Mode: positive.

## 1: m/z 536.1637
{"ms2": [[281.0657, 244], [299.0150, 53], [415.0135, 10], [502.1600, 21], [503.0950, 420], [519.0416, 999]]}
Likely siloxane background ion. This scan alone may not settle the call. Elutes at 18.4 min.

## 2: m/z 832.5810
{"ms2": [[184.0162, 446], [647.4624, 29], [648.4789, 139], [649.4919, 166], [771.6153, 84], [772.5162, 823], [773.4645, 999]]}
Ion formula probably C48H83NO8P+. This scan alone may not settle the call. Some main peaks are unassigned, so the spectrum may be mixed. Elutes at 18.8 min.

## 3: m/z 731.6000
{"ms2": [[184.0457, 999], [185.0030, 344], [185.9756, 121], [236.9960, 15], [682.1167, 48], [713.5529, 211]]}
Composition C41H84N2O6P+; not identified further. This scan alone may not settle the call. Some main peaks are unassigned, so the spectrum may be mixed. Elutes at 18.7 min.

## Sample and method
Instrument: LTQ Velos ETD
Method: LC-MS/MS lipidomics, positive mode
Run type: pooled QC
Study: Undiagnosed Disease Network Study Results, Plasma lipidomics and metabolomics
